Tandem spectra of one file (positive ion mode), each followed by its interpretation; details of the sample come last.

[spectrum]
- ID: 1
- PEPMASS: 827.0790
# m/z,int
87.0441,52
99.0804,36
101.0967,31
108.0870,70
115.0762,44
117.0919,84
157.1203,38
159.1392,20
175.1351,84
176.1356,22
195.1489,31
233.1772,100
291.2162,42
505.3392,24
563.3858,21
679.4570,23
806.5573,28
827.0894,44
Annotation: Low-mass fragments fit 101.0967 C6H13O+, 87.0441 C4H7O2+. tR 9.0 min.

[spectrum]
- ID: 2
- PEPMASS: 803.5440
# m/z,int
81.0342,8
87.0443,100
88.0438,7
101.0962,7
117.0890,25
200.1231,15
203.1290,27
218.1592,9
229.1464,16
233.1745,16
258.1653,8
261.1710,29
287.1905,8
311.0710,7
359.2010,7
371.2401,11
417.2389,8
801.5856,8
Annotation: Best ion formula, uncertain: C48H76NaO8+. A better scan would help confirm this. (p = 0.75). tR 9.0 min.
Peak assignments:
  417.2389 = C26H34NaO3+
  359.2010 = C25H27O2+
  311.0710 = C21H11O3+
  233.1745 = C12H25O4+
  101.0962 = C6H13O+
  87.0443 = C4H7O2+
  81.0342 = C5H5O+

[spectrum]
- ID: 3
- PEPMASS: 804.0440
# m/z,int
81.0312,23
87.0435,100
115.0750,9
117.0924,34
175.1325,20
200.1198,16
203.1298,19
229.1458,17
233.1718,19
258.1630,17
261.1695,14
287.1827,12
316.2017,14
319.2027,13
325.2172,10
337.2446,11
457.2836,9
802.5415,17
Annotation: Low-mass fragments fit 87.0435 C4H7O2+. tR 9.0 min.

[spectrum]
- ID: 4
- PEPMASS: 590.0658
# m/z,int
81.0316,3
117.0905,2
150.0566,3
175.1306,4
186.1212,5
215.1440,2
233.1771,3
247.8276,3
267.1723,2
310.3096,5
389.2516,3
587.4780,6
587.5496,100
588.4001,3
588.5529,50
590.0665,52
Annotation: Likely inorganic or metal-containing ion. A better scan would help confirm this. (p = 0.78). tR 9.1 min.

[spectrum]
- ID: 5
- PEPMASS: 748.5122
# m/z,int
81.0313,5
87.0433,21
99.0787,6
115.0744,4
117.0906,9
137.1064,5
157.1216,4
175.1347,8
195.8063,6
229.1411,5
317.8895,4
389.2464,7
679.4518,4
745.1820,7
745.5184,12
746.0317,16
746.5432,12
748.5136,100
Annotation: Low-mass fragments fit 137.1064 C8H13N2+, 87.0433 C4H7O2+. tR 9.1 min.

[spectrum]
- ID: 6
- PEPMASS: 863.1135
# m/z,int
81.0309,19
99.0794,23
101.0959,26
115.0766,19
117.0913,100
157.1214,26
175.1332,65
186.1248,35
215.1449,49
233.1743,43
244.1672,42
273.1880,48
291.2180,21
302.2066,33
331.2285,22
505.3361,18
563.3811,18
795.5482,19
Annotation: Low-mass fragments fit 117.0913 C6H13O2+. tR 9.1 min.

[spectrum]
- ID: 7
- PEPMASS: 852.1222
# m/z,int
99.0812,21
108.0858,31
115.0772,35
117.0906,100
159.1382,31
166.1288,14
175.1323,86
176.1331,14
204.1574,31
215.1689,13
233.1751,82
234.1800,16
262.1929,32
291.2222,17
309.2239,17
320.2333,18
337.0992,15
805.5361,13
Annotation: Low-mass fragments fit 159.1382 C9H19O2+, 99.0812 C6H11O+. tR 9.1 min.

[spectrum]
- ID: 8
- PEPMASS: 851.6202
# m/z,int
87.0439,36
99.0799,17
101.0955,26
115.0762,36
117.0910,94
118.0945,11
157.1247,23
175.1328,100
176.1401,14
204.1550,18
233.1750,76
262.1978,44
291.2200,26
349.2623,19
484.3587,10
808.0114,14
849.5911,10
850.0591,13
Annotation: Low-mass fragments fit 117.0910 C6H13O2+, 87.0439 C4H7O2+. tR 9.1 min.

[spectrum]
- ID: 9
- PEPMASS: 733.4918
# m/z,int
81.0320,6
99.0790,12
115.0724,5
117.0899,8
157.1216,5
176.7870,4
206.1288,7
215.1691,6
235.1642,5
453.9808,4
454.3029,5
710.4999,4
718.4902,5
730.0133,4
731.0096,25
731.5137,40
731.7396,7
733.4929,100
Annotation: Unknown. tR 9.1 min.

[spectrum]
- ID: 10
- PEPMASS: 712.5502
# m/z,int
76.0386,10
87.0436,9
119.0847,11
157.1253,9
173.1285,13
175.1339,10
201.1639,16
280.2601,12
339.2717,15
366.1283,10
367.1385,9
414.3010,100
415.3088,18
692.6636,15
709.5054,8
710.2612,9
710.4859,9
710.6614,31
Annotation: Best ion formula, uncertain: C44H74NO6+. (p = 0.89). tR 9.1 min.
Peak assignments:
  415.3088 = C26H41NO3+•
  414.3010 = C26H40NO3+
  201.1639 = C15H21+
  119.0847 = C9H11+
  87.0436 = C4H7O2+
  76.0386 = C2H6NO2+
Structure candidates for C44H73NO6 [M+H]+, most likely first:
  CCCCCC=CCC=CCCCCCCCC(=O)OC1CCC2(C)C(CCC3C2CC(O)C2(C)C(C(C)CCC(=O)NCC(=O)O)CCC32)C1: 0.29
  something else: 0.71

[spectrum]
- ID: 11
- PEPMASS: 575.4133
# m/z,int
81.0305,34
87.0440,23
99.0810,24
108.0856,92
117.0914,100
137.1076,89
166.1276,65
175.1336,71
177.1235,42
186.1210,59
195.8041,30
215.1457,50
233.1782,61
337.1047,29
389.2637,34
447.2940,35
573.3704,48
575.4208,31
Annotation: Low-mass fragments fit 137.1076 C8H13N2+, 117.0914 C6H13O2+, 99.0810 C6H11O+, 87.0440 C4H7O2+. tR 9.1 min.

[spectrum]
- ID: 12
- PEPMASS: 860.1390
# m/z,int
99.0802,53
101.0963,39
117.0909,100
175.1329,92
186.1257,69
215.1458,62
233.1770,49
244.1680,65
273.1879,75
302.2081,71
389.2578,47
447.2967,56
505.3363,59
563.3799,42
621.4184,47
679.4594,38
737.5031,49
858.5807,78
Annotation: Low-mass fragments fit 101.0963 C6H13O+. tR 9.1 min.

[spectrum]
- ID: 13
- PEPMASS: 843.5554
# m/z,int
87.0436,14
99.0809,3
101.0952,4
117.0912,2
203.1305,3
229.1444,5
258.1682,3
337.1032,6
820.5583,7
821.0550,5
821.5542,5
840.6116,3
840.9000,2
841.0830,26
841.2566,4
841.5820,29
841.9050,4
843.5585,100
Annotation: Low-mass fragments fit 117.0912 C6H13O2+, 99.0809 C6H11O+, 87.0436 C4H7O2+. tR 9.2 min.

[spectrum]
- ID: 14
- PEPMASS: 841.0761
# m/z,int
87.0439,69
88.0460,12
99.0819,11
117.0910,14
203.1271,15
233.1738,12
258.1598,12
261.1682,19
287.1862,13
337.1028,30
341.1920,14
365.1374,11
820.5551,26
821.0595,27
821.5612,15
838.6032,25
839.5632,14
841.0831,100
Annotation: Low-mass fragments fit 117.0910 C6H13O2+, 87.0439 C4H7O2+. tR 9.2 min.

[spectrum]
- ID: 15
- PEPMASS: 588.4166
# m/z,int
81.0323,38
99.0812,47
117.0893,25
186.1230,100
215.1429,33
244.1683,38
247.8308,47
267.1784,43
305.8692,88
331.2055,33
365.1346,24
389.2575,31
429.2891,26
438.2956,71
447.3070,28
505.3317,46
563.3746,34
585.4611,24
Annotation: Low-mass fragments fit 99.0812 C6H11O+. tR 9.2 min.

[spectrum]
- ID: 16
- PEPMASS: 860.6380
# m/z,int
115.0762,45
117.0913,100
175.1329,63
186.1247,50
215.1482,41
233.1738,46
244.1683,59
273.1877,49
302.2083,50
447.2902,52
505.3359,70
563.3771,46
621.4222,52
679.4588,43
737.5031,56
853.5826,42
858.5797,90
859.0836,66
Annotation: Low-mass fragments fit 117.0913 C6H13O2+. tR 9.2 min.

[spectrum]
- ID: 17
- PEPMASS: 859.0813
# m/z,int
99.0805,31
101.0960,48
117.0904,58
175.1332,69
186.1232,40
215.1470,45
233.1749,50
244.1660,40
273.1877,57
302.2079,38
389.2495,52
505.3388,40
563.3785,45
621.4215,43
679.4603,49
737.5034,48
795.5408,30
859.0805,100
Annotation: Low-mass fragments fit 99.0805 C6H11O+. tR 9.2 min.

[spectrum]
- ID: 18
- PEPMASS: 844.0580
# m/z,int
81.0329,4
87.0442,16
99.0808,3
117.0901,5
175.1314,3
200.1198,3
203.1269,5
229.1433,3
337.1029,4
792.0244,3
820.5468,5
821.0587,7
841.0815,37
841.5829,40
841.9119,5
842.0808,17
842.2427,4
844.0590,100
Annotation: Low-mass fragments fit 99.0808 C6H11O+, 87.0442 C4H7O2+. tR 9.2 min.

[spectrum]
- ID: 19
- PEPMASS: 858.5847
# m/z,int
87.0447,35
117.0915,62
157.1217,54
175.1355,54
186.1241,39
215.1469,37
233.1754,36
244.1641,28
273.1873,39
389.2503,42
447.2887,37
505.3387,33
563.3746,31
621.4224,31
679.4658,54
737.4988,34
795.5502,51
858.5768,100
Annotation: Low-mass fragments fit 117.0915 C6H13O2+, 87.0447 C4H7O2+. tR 9.2 min.

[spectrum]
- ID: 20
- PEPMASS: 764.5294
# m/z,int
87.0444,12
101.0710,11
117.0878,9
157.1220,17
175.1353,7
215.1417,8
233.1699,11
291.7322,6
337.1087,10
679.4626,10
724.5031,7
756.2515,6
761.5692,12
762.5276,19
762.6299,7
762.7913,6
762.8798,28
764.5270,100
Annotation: Low-mass fragments fit 101.0710 C4H9N2O+, 87.0444 C4H7O2+. tR 9.2 min.

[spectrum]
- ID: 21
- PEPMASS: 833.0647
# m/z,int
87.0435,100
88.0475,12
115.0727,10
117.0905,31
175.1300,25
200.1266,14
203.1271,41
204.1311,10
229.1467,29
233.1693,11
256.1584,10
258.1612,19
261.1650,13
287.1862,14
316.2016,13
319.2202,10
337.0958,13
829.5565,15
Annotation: Low-mass fragments fit 87.0435 C4H7O2+. tR 9.2 min.

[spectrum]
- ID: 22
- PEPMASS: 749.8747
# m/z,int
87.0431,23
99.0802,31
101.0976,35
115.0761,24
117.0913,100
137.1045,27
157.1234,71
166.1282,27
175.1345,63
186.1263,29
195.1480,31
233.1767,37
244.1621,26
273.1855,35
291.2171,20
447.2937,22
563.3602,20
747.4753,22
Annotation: Low-mass fragments fit 117.0913 C6H13O2+, 115.0761 C6H11O2+, 87.0431 C4H7O2+. tR 9.2 min.

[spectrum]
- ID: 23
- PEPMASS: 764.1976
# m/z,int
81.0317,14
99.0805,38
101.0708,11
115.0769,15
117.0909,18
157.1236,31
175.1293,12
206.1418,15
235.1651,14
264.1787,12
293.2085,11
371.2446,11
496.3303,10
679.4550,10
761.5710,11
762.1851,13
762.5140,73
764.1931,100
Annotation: Low-mass fragments fit 101.0708 C4H9N2O+, 99.0805 C6H11O+. tR 9.2 min.

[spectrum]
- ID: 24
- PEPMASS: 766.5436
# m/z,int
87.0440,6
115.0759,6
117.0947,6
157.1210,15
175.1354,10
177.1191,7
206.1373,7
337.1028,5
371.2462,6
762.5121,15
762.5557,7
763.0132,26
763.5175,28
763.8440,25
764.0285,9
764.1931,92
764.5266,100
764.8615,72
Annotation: Low-mass fragments fit 115.0759 C6H11O2+, 87.0440 C4H7O2+. tR 9.2 min.

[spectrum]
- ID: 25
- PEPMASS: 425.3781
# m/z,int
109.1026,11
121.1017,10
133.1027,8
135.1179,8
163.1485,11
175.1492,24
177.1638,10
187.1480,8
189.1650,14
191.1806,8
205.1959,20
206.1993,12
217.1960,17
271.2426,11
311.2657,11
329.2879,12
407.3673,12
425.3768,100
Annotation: Ion formula C30H49O+; adduct and structure open. tR 9.2 min.

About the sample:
Organism: Homo sapiens
Acquired on: maXis
Preparation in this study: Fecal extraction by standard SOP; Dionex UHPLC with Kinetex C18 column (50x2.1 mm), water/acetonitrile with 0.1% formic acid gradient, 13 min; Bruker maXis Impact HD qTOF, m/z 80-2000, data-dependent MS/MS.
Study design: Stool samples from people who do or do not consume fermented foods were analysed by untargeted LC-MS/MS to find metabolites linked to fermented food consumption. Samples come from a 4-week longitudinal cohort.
Run details: material: feces
Data set: Danone fermentation study
Tags: fecal, fermentation, fermented foods
MassIVE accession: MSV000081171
